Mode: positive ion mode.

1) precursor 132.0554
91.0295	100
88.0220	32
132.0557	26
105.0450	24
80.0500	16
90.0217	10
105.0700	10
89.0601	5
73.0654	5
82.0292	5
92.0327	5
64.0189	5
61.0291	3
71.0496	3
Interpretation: Fragments with one fitting formula: 105.0450 C6H5N2+, 91.0295 C5H3N2+, 80.0500 C5H6N+. Formula: undetermined. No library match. Observed at 88 s.

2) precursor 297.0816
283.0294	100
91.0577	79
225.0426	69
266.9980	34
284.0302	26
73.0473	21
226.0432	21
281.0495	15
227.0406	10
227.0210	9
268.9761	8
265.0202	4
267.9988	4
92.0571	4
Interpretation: Likely siloxane background ion. (p = 0.95). Observed at 88 s.

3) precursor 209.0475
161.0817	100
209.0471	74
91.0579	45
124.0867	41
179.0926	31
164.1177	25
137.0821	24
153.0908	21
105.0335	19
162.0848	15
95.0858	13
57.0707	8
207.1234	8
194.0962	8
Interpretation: Formula: undetermined. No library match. Observed at 89 s.

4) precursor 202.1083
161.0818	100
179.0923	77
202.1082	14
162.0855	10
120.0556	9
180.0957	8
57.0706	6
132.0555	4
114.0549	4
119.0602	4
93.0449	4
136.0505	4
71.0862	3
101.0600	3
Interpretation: Fragments with one fitting formula: 120.0556 C6H6N3+, 57.0706 C4H9+. Formula: undetermined. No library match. Observed at 89 s.

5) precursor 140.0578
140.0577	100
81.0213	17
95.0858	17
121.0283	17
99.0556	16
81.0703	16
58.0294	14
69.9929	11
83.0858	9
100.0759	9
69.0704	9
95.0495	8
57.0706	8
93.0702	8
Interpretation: Fragments with one fitting formula: 99.0556 C4H7N2O+, 95.0495 C6H7O+. Formula: undetermined. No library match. Observed at 90 s.

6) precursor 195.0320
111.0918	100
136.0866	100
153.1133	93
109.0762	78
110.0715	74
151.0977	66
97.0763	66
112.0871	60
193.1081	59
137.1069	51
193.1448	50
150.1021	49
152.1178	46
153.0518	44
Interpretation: Formula: undetermined. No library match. Observed at 91 s.

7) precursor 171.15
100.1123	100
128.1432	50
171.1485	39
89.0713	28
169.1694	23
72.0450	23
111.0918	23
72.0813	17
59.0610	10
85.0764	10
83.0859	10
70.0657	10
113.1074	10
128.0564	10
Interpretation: Fragments with one fitting formula: 128.1432 C8H18N+, 113.1074 C6H13N2+, 111.0918 C6H11N2+, 100.1123 C6H14N+, 89.0713 C3H9N2O+, 85.0764 C4H9N2+, 83.0859 C6H11+, 72.0813 C4H10N+, 72.0450 C3H6NO+, 70.0657 C4H8N+, 59.0610 C2H7N2+. Formula: undetermined. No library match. Observed at 92 s.

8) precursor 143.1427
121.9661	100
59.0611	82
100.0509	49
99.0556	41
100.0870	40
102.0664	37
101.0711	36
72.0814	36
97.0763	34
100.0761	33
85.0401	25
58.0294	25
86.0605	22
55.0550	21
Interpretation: Fragments with one fitting formula: 100.0870 C4H10N3+, 72.0814 C4H10N+, 55.0550 C4H7+. Formula: undetermined. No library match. Observed at 92 s.

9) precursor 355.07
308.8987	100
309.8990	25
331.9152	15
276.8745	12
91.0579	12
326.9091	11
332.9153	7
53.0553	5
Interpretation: Likely inorganic or metal-containing ion. (p = 0.65). Observed at 93 s.

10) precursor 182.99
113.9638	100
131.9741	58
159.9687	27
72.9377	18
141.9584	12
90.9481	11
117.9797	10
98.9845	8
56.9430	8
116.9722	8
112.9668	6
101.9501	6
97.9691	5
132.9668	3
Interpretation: Likely inorganic or metal-containing ion. (p = 0.80). Observed at 95 s.

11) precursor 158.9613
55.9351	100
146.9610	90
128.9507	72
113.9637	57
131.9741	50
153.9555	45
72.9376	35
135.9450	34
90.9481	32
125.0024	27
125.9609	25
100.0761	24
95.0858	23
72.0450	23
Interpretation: Reads as iron adduct ion (FeC3H5NO3+). (p = 0.97). Observed at 96 s.

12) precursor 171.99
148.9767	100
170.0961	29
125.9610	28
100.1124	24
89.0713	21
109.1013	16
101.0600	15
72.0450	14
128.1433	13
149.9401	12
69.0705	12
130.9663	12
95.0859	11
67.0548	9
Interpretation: Reads as iron adduct ion (FeC2H9N2O2Na+). (p = 0.89). Observed at 98 s.

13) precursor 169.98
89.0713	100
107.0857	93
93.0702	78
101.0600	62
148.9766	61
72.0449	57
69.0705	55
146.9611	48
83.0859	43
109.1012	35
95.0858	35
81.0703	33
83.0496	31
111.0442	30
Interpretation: Formula: undetermined. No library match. Observed at 99 s.

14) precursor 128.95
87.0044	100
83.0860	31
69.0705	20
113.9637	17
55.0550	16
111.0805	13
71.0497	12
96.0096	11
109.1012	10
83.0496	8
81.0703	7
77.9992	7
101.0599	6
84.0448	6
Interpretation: Formula: undetermined. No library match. Observed at 100 s.

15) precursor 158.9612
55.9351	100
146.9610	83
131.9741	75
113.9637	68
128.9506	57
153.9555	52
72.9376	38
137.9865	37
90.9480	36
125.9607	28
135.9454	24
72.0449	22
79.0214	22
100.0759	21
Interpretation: Reads as iron adduct ion (FeC3H5NO3+). (p = 0.97). Observed at 101 s.

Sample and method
Source: Streptomyces griseoflavus
Mass spectrometer: Q Exactive
Preparation in this study: LC-purified hormaomycin analysed on a Q Exactive mass spectrometer.
Sample metadata: run type: standard; method: Q Exactive; strain: W384; material: hormaomycin (LC purified)
Study: hormaomycin (Streptomyces griseoflavus W384)
MassIVE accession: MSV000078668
